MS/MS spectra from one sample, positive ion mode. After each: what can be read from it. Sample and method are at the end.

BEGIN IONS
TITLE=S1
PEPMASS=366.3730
67.0544 132 C5H7+
69.0699 627 C5H9+
70.0130 81
71.0855 300 C5H11+
81.0699 371 C6H9+
81.0722 76
83.0855 642 C6H11+
85.1013 162 C6H13+
86.0601 144 C4H8NO+
91.0542 100 C7H7+
93.0699 157 C7H9+
95.0855 382 C7H11+
97.0649 191 C6H9O+
97.1011 601 C7H13+
100.0755 210 C5H10NO+
107.0854 109 C8H11+
109.1012 338 C8H13+
111.0301 143
111.0807 172 C7H11O+
111.1166 192 C8H15+
114.0913 198 C6H12NO+
121.1011 256 C9H13+
123.1168 106 C9H15+
128.0747 90
128.1070 92 C7H14NO+
135.1166 183 C10H15+
139.1116 92 C9H15O+
149.1325 96 C11H17+
156.1753 82 C10H22N+
258.1404 84
268.2635 95 C17H34NO+
279.3287 86
331.3366 195 C24H43+
337.0310 85
349.3465 323 C24H45O+
366.3724 999 C24H48NO+ (precursor)
END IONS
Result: Ion C24H48NO+, likely [M+H]+ of C24H47NO; structure open. Likely class: Fatty Acyls. Estimated probability 0.92. Elutes at 12.9 min. Energy setting: 35.

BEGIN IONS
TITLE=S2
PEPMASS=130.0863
55.0543 378 C4H7+
56.0496 600 C3H6N+
57.0700 833 C4H9+
57.9350 74
58.9426 50
59.0492 78 C3H7O+
67.0544 54 C5H7+
70.0652 340 C4H8N+
72.0808 192 C4H10N+
74.0602 73 C3H8NO+
74.0965 620 C4H12N+
75.9454 35
82.0653 51 C5H8N+
84.0446 97 C4H6NO+
84.0809 999 C5H10N+
102.0549 97 C4H8NO2+
102.0914 170 C5H12NO+
105.0191 37
116.9719 76
117.9800 60
130.0865 112 C6H12NO2+ (precursor)
END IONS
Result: Ion C6H12NO2+, likely [M+H]+ of C6H11NO2; structure open. Estimated probability 0.77. The spectrum may be mixed. Elutes at 13.0 min. Energy setting: 35.
Candidates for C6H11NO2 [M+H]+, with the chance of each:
N-(2-methylpropyl)-2-oxoacetamide, CC(C)CNC(=O)C=O, p=7%
2-imino-3-methylpentanoic acid, CCC(C)C(=N)C(=O)O, p=5%
none of these, p=88%

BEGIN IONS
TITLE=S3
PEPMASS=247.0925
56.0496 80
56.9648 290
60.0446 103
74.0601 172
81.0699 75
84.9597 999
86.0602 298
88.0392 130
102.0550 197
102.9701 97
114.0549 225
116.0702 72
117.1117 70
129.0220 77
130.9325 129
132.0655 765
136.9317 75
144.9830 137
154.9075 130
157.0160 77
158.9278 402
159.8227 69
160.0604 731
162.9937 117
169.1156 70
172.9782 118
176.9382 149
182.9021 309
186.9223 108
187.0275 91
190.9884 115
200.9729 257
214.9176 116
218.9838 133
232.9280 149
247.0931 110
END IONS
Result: Composition C9H15N2O6+; not identified further. Some main peaks are unassigned, so the spectrum may be mixed. Elutes at 13.1 min. Energy setting: 35.

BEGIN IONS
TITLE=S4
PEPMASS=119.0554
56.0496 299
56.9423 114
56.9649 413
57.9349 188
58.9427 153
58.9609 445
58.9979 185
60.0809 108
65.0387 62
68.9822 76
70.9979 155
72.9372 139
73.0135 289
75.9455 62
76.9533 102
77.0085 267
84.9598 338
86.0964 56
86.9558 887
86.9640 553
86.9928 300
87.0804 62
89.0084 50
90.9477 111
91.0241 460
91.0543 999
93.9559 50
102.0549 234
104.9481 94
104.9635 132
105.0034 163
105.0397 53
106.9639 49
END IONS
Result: Losses from the precursor: C2H4 to 91.0241. The spectrum may be mixed. Elutes at 13.1 min. Energy setting: 35.

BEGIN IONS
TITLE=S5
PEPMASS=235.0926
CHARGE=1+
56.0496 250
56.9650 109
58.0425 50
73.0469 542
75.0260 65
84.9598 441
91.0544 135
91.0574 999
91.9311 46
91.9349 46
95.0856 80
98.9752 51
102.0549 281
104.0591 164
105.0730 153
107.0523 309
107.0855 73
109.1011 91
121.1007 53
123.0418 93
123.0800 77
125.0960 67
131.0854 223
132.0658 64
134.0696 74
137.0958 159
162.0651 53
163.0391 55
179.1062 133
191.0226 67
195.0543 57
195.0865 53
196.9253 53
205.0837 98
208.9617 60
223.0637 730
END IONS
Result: Ion formula probably C8H15N2O6+. Some main peaks are unassigned, so the spectrum may be mixed. Elutes at 13.1 min. Energy setting: 35.

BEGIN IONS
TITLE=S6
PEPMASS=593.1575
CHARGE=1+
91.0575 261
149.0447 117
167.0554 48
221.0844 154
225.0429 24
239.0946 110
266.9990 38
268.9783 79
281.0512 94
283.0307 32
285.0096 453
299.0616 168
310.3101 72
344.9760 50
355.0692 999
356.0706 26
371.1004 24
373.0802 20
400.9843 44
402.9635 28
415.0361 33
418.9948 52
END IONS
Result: Likely siloxane background ion. Estimated probability 0.95. Elutes at 13.2 min. Energy setting: 35.

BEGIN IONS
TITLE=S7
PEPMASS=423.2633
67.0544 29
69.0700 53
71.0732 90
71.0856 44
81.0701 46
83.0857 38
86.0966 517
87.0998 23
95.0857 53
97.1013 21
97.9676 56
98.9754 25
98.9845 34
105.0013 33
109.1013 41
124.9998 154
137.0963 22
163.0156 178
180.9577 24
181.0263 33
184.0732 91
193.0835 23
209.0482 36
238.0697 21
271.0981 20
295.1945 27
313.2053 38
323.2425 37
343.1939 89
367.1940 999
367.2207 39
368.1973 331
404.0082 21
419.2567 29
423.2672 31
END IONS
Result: Small ions: 95.0857 C7H11+, 86.0966 C5H12N+, 69.0700 C5H9+. The spectrum may be mixed. Elutes at 13.2 min. Energy setting: 35.

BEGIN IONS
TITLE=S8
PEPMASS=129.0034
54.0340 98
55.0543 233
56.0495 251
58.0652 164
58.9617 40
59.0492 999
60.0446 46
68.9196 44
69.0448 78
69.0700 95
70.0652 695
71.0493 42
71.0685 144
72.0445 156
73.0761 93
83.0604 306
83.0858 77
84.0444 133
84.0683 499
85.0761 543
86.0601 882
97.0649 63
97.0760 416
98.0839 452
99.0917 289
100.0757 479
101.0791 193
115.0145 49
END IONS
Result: No confident match or formula. The spectrum may be mixed. Elutes at 13.3 min. Energy setting: 35.

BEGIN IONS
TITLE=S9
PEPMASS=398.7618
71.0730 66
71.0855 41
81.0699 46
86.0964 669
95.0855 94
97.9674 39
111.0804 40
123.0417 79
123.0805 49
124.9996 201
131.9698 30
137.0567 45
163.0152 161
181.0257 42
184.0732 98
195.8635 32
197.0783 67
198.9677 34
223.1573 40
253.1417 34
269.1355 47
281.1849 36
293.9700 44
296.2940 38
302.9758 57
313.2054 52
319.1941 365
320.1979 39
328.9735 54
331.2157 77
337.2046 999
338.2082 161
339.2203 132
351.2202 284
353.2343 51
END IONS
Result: Small ions: 95.0855 C7H11+, 86.0964 C5H12N+. The spectrum may be mixed. Elutes at 13.3 min. Energy setting: 35.

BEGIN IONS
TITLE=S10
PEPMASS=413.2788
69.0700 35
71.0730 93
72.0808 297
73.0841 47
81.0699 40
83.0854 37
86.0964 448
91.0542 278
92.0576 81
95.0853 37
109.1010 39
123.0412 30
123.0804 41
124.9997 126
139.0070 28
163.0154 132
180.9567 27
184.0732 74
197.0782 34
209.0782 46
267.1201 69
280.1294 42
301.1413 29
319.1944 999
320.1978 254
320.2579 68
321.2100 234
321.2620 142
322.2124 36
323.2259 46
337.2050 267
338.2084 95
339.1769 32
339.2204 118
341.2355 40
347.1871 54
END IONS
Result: Small ions: 91.0542 C7H7+, 86.0964 C5H12N+, 72.0808 C4H10N+. Commonly read as 91.0542 (benzyl or tropylium), though other structures fit. The spectrum may be mixed. Elutes at 13.4 min. Energy setting: 35.

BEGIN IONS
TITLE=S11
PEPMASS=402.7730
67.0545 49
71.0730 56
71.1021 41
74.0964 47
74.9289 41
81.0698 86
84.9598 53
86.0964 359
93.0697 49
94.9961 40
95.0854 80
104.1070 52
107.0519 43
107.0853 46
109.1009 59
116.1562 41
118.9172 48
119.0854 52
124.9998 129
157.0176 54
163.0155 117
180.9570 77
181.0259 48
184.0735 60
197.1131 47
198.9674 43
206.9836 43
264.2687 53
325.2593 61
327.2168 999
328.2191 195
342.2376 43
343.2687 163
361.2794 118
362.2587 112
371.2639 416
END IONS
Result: Small ions: 119.0854 C9H11+, 109.1009 C8H13+, 104.1070 C5H14NO+, 95.0854 C7H11+, 86.0964 C5H12N+, 81.0698 C6H9+. The spectrum may be mixed. Elutes at 13.4 min. Energy setting: 35.

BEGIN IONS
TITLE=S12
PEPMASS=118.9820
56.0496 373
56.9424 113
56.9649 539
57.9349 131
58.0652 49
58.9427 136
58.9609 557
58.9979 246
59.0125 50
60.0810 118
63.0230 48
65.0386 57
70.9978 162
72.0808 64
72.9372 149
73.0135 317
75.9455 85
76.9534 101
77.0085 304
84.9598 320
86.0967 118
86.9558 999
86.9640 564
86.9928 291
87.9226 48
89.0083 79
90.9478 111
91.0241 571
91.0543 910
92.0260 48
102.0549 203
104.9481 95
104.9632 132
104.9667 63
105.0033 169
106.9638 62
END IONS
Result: Losses from the precursor: CH4O to 86.9558, C2H4O2 to 58.9609. The spectrum may be mixed. Elutes at 13.4 min. Energy setting: 35.

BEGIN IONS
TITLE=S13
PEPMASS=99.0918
52.0614 121
55.0545 210 C4H7+
56.0497 959 C3H6N+
58.0654 116 C3H8N+
61.0000 114
67.0546 161
70.0654 413 C4H8N+
71.0495 219
71.0607 313 C3H7N2+
82.0655 230 C5H8N+
84.0688 157
99.0920 999 C5H11N2+ (precursor)
END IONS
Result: Ion C5H11N2+, likely [M+H]+ of C5H10N2; structure open. Estimated probability 0.74. The spectrum may be mixed. Elutes at 13.4 min. Energy setting: 35.

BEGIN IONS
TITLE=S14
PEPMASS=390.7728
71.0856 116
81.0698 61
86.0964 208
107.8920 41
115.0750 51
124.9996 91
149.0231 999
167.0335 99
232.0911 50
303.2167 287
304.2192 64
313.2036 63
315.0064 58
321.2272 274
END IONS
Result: Small ions: 149.0231 C8H5O3+, 115.0750 C6H11O2+, 86.0964 C5H12N+, 81.0698 C6H9+, 71.0856 C5H11+. Commonly read as 149.0231 (phthalate), 86.0964 (leucine or isoleucine immonium), though other structures fit. Elutes at 13.5 min. Energy setting: 35.

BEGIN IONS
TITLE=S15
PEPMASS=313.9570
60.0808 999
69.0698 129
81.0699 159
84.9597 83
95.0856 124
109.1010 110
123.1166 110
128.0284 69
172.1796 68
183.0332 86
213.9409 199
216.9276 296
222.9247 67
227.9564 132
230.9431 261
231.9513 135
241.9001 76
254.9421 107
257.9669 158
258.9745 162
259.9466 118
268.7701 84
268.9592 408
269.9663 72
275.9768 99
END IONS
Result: Likely inorganic or metal-containing ion. Estimated probability 0.80. Elutes at 13.5 min. Energy setting: 35.

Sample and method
Instrument: Thermo Orbitrap ID-X tribrid
Run type: pooled QC
Sample: chromatography: Reversed phase; Thermo Accucore C18 (100 2.1mm, 2.6um); material: Blood (plasma)
Project: Metabolomics of COVID patients
